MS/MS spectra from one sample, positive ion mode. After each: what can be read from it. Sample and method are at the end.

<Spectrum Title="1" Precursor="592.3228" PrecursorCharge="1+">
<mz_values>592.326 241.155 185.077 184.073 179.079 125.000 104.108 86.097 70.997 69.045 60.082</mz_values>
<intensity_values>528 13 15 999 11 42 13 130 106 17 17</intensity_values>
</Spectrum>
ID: Fragments with one fitting formula: 86.097 C5H12N+. Formula candidates: C30H46N3O9+, score 0.14. Retention time: 2.4 min.

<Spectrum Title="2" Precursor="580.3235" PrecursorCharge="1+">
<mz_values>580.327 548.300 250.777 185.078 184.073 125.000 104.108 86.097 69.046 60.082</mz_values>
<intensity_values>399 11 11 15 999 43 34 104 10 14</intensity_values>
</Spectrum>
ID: Tentatively the lipid PE 22:2;O2 (C27H50NO10P, [M+H]+). Confidence 0.89. Retention time: 2.5 min.
Fragment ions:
  580.327: C27H51NO10P+ (precursor)
  86.097: C5H12N+

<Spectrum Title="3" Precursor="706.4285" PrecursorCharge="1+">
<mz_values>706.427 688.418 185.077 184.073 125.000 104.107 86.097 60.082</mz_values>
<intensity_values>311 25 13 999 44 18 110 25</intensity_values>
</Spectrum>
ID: Ion formula probably C35H65NO11P+. Retention time: 2.9 min.
Fragment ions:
  706.427: C35H65NO11P+ (precursor)
  86.097: C5H12N+

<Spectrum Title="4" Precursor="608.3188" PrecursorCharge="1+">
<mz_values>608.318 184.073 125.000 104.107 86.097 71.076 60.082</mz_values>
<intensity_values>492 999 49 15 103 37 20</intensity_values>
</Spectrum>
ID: Fragments with one fitting formula: 86.097 C5H12N+. Formula candidates: C28H51NO11P+, score 0.60; C33H47NNaO8+, score 0.37. The first would be C28H50NO11P as [M+H]+. Retention time: 2.5 min.

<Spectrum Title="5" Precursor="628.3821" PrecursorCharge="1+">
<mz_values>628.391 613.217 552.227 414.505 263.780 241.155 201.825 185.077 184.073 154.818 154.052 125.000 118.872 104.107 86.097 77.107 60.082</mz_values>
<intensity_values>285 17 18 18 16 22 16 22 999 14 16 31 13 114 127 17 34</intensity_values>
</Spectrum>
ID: Fragments with one fitting formula: 104.107 C5H14NO+, 86.097 C5H12N+. Retention time: 2.3 min.

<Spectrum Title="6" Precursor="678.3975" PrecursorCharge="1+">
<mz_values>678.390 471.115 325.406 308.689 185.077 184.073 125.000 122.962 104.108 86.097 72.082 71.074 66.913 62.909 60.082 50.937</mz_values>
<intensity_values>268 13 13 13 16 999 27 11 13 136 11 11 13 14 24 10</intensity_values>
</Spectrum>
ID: Ion formula probably C33H61NO11P+. Retention time: 2.4 min.
Fragment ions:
  86.097: C5H12N+

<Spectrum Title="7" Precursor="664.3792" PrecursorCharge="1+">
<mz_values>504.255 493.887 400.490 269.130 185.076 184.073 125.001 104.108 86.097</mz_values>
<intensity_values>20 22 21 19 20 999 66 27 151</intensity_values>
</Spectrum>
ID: Probably PC 24:3;O3, C32H58NO11P, as [M+H]+. Confidence 0.73. Retention time: 2.3 min.
Fragment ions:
  86.097: C5H12N+

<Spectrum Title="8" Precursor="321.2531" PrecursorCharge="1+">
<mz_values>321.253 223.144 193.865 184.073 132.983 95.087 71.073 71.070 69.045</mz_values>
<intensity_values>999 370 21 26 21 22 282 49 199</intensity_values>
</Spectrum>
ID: Ion formula probably C19H33N2O2+. Confidence 0.64. Retention time: 2.3 min.
Fragment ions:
  321.253: C19H33N2O2+ (precursor)
  223.144: C12H19N2O2+
  95.087: C7H11+
  69.045: C3H5N2+
Structure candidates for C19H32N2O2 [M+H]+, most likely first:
  O=C(O)CCCCCCCC=CCCCCCCn1ccnc1 (in silico): 0.13
  none of these: 0.87

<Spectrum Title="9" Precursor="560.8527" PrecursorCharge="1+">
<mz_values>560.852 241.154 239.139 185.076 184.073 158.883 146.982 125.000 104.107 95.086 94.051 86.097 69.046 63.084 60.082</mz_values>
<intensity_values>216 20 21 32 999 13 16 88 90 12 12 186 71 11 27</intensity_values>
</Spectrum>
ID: Fragments with one fitting formula: 104.107 C5H14NO+, 86.097 C5H12N+, 69.046 C3H5N2+. Retention time: 2.6 min.

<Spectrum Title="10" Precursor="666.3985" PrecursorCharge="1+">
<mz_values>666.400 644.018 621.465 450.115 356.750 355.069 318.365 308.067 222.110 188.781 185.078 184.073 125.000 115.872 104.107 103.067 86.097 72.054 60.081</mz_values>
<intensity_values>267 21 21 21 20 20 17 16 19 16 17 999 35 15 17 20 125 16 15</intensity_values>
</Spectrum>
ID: Probably PC 24:2;O3, C32H60NO11P, as [M+H]+. Confidence 0.85. Retention time: 2.7 min.
Fragment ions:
  666.400: C32H61NO11P+ (precursor)
  86.097: C5H12N+

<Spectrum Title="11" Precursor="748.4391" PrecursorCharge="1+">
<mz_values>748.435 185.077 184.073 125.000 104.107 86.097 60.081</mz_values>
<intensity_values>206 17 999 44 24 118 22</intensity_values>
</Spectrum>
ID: Fragments with one fitting formula: 86.097 C5H12N+. Formula candidates: C37H67NO12P+, score 0.60; C42H63NNaO9+, score 0.11. The first would be C37H66NO12P as [M+H]+. Retention time: 2.6 min.

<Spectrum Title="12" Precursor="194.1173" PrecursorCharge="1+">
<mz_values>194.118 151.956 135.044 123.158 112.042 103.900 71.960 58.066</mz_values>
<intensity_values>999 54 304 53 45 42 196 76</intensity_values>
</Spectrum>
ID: Likely formula C11H15NO2 ([M+H]+, ion C11H16NO2+). Retention time: 2.3 min.

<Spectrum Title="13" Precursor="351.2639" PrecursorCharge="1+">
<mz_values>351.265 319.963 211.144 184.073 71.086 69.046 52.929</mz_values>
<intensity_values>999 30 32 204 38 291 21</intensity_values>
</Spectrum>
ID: Fragments with one fitting formula: 71.086 C5H11+, 69.046 C3H5N2+. Retention time: 2.5 min.

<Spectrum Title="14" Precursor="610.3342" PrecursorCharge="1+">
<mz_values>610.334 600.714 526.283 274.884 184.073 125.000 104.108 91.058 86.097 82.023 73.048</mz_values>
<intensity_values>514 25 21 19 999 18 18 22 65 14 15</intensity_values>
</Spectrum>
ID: Fragments with one fitting formula: 86.097 C5H12N+. Formula candidates: C33H49NNaO8+, score 0.34. Retention time: 2.9 min.

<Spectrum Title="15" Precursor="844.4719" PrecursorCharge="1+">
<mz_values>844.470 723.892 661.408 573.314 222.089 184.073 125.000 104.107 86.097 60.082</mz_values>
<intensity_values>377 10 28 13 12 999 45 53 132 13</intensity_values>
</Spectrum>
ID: Fragments with one fitting formula: 104.107 C5H14NO+, 86.097 C5H12N+. Retention time: 2.5 min.

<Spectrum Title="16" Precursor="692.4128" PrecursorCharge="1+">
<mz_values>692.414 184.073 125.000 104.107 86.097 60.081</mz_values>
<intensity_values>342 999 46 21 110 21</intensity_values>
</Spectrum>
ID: Likely formula C34H62NO11P ([M+H]+, ion C34H63NO11P+). Likely class: Glycerophospholipids. Confidence 0.89. Retention time: 2.5 min.
Fragment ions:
  692.414: C34H63NO11P+ (precursor)
  86.097: C5H12N+

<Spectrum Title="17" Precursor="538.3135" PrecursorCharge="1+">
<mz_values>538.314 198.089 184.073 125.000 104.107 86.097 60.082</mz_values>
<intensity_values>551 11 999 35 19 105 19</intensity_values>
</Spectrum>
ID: Tentatively the lipid PC 17:1;O (C25H48NO9P, [M+H]+). Confidence 0.55. Retention time: 2.8 min.
Fragment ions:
  538.314: C25H49NO9P+ (precursor)
  86.097: C5H12N+

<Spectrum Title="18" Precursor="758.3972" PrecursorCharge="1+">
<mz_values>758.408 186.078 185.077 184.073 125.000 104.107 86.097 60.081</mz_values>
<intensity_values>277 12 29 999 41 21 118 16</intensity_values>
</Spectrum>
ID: Fragments with one fitting formula: 86.097 C5H12N+. Formula candidates: C41H57N3NaO9+, score 0.12. Retention time: 2.5 min.

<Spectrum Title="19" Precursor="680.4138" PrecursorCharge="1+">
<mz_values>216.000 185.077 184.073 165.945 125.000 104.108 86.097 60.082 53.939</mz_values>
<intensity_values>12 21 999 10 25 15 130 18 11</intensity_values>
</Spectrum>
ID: Ion formula probably C33H63NO11P+. Confidence 0.58. Retention time: 2.5 min.
Fragment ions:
  86.097: C5H12N+

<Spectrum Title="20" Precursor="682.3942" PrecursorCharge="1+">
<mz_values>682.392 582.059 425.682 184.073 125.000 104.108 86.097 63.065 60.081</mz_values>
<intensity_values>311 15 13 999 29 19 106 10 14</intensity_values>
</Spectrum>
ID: Fragments with one fitting formula: 86.097 C5H12N+. Formula candidates: C39H56NO9+, score 0.46. Retention time: 2.5 min.

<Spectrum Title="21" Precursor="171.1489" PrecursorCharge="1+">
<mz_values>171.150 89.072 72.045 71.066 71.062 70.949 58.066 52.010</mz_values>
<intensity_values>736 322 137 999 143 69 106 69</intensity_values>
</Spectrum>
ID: Composition C9H19N2O+; not identified further. This scan alone may not settle the call. Retention time: 3.0 min.

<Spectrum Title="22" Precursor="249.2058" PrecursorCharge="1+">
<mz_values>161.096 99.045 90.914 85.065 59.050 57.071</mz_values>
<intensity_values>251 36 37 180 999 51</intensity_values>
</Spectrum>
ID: Likely formula C13H28O4 ([M+H]+, ion C13H29O4+). Likely class: Organooxygen compounds. Confidence 0.70. Retention time: 2.8 min.
Fragment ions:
  85.065: C5H9O+
  59.050: C3H7O+
  57.071: C4H9+
Structure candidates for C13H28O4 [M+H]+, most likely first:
  Tripropylene glycol butyl ether, CCCCOC(CC)OC(C)COC(O)CC: 0.07
  2-[2-[2-(2-methylpropoxy)propoxy]propoxy]propan-1-ol, CC(C)COC(C)COC(C)COC(C)CO: 0.04
  none of these: 0.89

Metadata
Acquired on: Q Exactive
Sample: method: reverse phase LC, Q Exactive, positive mode; material: lipid standard mix; run type: standard
Dataset: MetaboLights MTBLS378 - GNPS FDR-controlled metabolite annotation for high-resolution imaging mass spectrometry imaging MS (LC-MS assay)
